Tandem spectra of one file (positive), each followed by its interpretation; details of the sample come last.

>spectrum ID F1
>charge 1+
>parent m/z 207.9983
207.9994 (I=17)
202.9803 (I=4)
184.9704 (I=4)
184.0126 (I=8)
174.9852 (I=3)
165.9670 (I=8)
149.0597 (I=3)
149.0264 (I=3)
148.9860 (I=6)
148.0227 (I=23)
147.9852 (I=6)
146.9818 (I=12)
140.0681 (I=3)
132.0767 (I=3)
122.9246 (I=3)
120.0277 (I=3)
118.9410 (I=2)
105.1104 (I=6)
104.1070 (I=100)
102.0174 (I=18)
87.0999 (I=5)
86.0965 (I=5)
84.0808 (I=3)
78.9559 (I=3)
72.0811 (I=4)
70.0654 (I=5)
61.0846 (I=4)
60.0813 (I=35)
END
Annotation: Best ion formula, uncertain: C5H8KNNaO4+. This ion alone may not settle the call. Much of the strong signal is not assigned to this ion. RT 0.3 min.

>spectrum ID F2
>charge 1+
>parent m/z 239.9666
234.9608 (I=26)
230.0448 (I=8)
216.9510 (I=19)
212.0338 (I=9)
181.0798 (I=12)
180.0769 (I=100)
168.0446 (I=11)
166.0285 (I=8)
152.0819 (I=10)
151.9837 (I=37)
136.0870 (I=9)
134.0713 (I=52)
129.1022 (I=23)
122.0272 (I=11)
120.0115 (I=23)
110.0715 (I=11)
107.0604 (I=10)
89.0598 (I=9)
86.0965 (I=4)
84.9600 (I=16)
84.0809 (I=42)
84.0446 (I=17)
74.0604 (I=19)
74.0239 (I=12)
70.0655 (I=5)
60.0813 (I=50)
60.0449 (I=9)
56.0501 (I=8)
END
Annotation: Reads as inorganic or metal-containing ion. This scan alone may not settle the call. Confidence 0.78. RT 0.2 min.

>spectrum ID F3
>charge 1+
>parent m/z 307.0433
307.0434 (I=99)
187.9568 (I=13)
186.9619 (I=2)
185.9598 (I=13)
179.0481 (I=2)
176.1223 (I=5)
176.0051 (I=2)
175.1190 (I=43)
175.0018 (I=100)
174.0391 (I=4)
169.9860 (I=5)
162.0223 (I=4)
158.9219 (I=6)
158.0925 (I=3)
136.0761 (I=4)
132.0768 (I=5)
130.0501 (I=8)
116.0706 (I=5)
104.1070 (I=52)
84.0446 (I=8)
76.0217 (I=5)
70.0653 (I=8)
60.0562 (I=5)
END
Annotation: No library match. Formula: undetermined. Neutral losses: C5H8O4 to 175.0018. Fragments with one fitting formula: 130.0501 C5H8NO3+, 116.0706 C5H10NO2+, 104.1070 C5H14NO+, 84.0446 C4H6NO+, 70.0653 C4H8N+. Possible markers: 104.1070 (choline). RT 0.3 min.

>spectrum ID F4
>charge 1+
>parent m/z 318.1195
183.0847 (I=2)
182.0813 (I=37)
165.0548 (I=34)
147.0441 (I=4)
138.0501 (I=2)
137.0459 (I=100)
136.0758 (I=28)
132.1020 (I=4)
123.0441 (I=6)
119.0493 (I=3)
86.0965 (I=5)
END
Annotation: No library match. Candidate ion formulas, none certain: C14H16N5O4+ 0.65; C14H24NO3S2+ 0.35. The first would be C14H15N5O4 as [M+H]+. Assuming C14H16N5O4+: assigned ions: 182.0813 C9H12NO3+, 165.0548 C9H9O3+, 137.0459 C5H5N4O+, 136.0758 C8H10NO+, 123.0441 C7H7O2+. RT 0.3 min.

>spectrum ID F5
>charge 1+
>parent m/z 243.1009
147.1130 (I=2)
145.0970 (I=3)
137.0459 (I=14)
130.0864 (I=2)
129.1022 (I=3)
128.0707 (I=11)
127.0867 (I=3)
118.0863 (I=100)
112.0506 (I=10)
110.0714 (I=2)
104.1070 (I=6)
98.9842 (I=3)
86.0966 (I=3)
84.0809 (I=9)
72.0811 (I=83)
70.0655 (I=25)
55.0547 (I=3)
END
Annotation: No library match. Formula: undetermined. Fragments with one fitting formula: 137.0459 C5H5N4O+, 118.0863 C5H12NO2+, 112.0506 C4H6N3O+, 104.1070 C5H14NO+, 84.0809 C5H10N+, 72.0811 C4H10N+, 70.0655 C4H8N+. Possible markers: 70.0655 (proline immonium). RT 0.3 min.

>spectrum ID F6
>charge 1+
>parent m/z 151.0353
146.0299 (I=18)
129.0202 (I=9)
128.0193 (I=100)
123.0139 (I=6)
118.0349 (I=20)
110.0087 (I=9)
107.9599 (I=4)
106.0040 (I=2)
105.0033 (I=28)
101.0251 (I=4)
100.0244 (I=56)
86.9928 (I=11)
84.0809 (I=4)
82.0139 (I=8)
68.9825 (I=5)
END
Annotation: Probably not a sample metabolite as such: magnesium adduct ion, MgC5H7N2O2+. Confidence 0.79. RT 0.2 min.

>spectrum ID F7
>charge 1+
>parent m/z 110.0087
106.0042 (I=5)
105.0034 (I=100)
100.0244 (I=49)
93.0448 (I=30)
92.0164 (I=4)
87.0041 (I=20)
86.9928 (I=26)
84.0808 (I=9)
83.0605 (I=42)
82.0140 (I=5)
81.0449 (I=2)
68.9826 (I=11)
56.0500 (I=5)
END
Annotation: Probably not a sample metabolite as such: magnesium adduct ion, MgC3H4NO2+. Confidence 0.80. RT 0.2 min.

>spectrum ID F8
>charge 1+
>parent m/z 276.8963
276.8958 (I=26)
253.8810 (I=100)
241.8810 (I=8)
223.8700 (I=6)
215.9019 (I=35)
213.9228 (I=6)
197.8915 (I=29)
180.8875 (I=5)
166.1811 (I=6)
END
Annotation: Reads as inorganic or metal-containing ion. Confidence 0.80. RT 0.2 min.

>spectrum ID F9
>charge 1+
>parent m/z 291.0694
291.0700 (I=8) <precursor>
273.1190 (I=3)
176.0667 (I=5) <C5H10N3O4+ loss of C5H2NNaO>
175.1190 (I=3)
169.9858 (I=4)
160.0317 (I=2)
159.0765 (I=4) <C6H11N2O3+ loss of C4HN2NaO2>
159.0278 (I=100) <C5H4N4NaO+ loss of C5H8O4>
158.0923 (I=3)
158.0565 (I=3)
133.0972 (I=4)
118.0862 (I=4)
116.0706 (I=13) <C5H10NO2+ loss of C5H2N3NaO3>
115.0866 (I=4)
88.0393 (I=4) <C3H6NO2+>
84.0809 (I=2)
70.0654 (I=15) <C4H8N+>
END
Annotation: Tentatively Inosine, O=c1nc[nH]c2c1ncn2C1OC(CO)C(O)C1O or a related isomer (C10H12N4O5, [M+Na]+). Class: Purine nucleosides. Confidence 0.62. RT 0.3 min.
Ranked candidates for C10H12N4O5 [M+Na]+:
  Inosine, O=c1nc[nH]c2c1ncn2C1OC(CO)C(O)C1O: 43%
  O=C1N=CN=C2C1C=NN2C1OC(CO)C(O)C1O: 4%
  2-(hydroxymethyl)-5-(7H-purin-6-yloxy)oxolane-3,4-diol, OCC1OC(Oc2ncnc3nc[nH]c23)C(O)C1O: 3%
  none of these: 50%

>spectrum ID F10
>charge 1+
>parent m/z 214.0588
214.0586 (I=22) <precursor>
196.0478 (I=4)
195.1133 (I=2)
195.0875 (I=4)
175.1190 (I=14)
170.0750 (I=7)
167.0929 (I=3)
156.0771 (I=9) <C6H10N3O2+ loss of H3KO>
156.0421 (I=8) <C5H11KNO2+ loss of CH2N2O>
155.0812 (I=4)
129.1026 (I=2)
127.0863 (I=7) <C6H11N2O+ loss of H2KNO2>
126.0220 (I=15)
110.0716 (I=16) <C5H8N3+ loss of CH5KO3>
95.0603 (I=9) <C5H7N2+ loss of CH6KNO3>
90.0551 (I=100) <C3H8NO2+ loss of C3H5KN2O>
84.0808 (I=4)
72.0813 (I=3)
70.0654 (I=42) <C4H8N+ loss of C2H5KN2O3>
60.0561 (I=4)
END
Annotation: Best ion formula, uncertain: C6H13KN3O3+. This scan alone may not settle the call. Confidence 0.74. RT 0.3 min.
Ranked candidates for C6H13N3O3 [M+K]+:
  Citrulline, NC(=O)NCCCC(N)C(=O)O: 18%
  none of these: 82%

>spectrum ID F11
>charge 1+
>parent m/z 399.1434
399.1389 (I=8)
298.0955 (I=14)
280.0918 (I=9)
252.9507 (I=3)
251.0964 (I=7)
250.0935 (I=100) <C10H12N5O3+ loss of C5H11NO2S>
236.0418 (I=3)
222.0300 (I=3)
221.0188 (I=9) <C9H5N2O5+ loss of C6H18N4S>
214.8505 (I=8)
212.8522 (I=9)
203.9323 (I=3)
201.9342 (I=18)
198.8751 (I=3)
196.8783 (I=9)
192.0140 (I=3)
185.9598 (I=16) <C4N3O4S+>
169.9863 (I=6)
148.0040 (I=35)
136.0619 (I=84) <C5H6N5+>
132.0768 (I=23) <C4H10N3O2+>
112.8960 (I=7)
104.1069 (I=14) <C5H14NO+>
102.0550 (I=38) <C4H8NO2+>
97.0285 (I=58) <C5H5O2+>
74.0604 (I=7) <C3H8NO+>
70.0656 (I=3)
56.0500 (I=9) <C3H6N+>
END
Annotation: Likely formula C15H23N6O5S ([M]+, ion C15H23N6O5S+). Class: 5'-deoxyribonucleosides. Confidence 0.90. RT 0.2 min.
Ranked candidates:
  S-adenosyl-L-methionine, C[S+](CCC(N)C(=O)O)CC1OC(n2cnc3c(N)ncnc32)C(O)C1O as [M+H]+: 30%
  C[S+](CCC(N)C(=O)O)C(O)C1OC(n2cnc3c(N)ncnc32)CC1O as [M]+: 5%
  none of these: 65%

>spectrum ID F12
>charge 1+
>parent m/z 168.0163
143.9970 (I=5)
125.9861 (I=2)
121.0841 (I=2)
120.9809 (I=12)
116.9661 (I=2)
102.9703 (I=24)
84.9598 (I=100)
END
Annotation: Reads as inorganic or metal-containing ion. Confidence 0.80. RT 0.2 min.

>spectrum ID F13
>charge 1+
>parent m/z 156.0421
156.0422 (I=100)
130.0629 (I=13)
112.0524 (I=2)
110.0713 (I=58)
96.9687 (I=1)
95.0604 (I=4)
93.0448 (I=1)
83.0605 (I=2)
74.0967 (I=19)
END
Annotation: Reads as inorganic or metal-containing ion. This scan alone may not settle the call. Confidence 0.78. RT 0.2 min.

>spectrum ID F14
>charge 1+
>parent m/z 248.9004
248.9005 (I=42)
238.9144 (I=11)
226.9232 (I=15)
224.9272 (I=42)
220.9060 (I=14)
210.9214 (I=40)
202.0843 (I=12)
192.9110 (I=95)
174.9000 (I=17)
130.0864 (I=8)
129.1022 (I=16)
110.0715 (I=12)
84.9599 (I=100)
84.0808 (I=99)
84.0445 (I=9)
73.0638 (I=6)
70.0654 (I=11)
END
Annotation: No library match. Formula: undetermined. Neutral losses: CO to 220.9060, C2H2O3 to 174.9000. RT 0.2 min.

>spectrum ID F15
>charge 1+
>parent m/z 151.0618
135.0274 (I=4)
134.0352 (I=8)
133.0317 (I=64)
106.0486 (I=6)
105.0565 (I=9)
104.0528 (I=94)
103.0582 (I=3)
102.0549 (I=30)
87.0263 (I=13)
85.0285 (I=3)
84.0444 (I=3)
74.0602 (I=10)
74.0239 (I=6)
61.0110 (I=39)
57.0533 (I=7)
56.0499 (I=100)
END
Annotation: Likely Methionine, CSCCC(N)C(=O)O (C5H11NO2S, [M+H]+). The selected precursor is its M+1 isotope peak. Confidence 0.86. RT 0.3 min.

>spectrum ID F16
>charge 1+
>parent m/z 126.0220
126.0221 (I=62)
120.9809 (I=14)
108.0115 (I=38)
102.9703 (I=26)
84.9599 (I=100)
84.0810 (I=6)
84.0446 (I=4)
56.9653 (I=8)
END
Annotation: Taurine, NCCS(=O)(=O)O; C2H7NO3S, [M+H]+. No standard was run. Much of the strong signal is not assigned to this ion. RT 0.4 min.

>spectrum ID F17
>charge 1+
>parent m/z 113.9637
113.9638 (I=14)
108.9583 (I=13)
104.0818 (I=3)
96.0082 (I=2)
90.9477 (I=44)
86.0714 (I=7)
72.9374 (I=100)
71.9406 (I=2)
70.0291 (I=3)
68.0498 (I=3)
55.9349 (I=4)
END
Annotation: Probably not a sample metabolite as such: iron adduct ion, FeC2H4NO+. Confidence 0.97. RT 0.2 min.

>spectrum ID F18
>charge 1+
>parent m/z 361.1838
361.1829 (I=100) <precursor>
343.1716 (I=6)
308.1347 (I=4) <C13H18N5O4+ loss of 2 H2O + NH3>
230.0958 (I=7)
215.1144 (I=19) <C8H15N4O3+ loss of C5H10N2O3>
198.0873 (I=6) <C8H12N3O3+ loss of C5H13N3O3>
186.1057 (I=5)
175.1192 (I=24) <C6H15N4O2+ loss of C7H10N2O4>
173.0920 (I=4) <C7H13N2O3+ loss of C6H12N4O3>
172.1080 (I=7) <C7H14N3O2+ loss of C6H11N3O4>
169.0609 (I=5) <C7H9N2O3+ loss of C6H16N4O3>
158.0926 (I=36) <C6H12N3O2+>
136.0619 (I=94) <C5H6N5+>
130.0500 (I=4) <C5H8NO3+>
129.1025 (I=4)
127.0323 (I=4)
116.0706 (I=17) <C5H10NO2+>
115.0867 (I=12) <C5H11N2O+>
113.0711 (I=3)
112.0870 (I=16) <C5H10N3+>
112.0395 (I=7) <C5H6NO2+>
102.0550 (I=5) <C4H8NO2+>
100.0506 (I=16) <C3H6N3O+>
97.0285 (I=9) <C5H5O2+>
84.0809 (I=4)
70.0655 (I=27) <C4H8N+>
60.0561 (I=4)
60.0448 (I=6) <C2H6NO+>
END
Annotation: Best ion formula, uncertain: C13H25N6O6+. Confidence 0.69. RT 0.3 min.

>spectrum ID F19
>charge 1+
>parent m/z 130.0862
130.0863 (I=36) <precursor>
113.1156 (I=2)
112.1121 (I=17)
102.0220 (I=2)
85.0842 (I=3)
84.0809 (I=100) <C5H10N+ loss of CH2O2>
84.0445 (I=6) <C4H6NO+ loss of C2H6O>
58.0656 (I=2)
END
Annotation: Tentatively Pipecolic acid, O=C(O)C1CCCCN1 (C6H11NO2, [M+H]+). Confidence 0.61. RT 0.2 min.
Ranked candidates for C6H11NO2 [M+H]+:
  Pipecolic acid, O=C(O)C1CCCCN1: 61%
  none of these: 39%
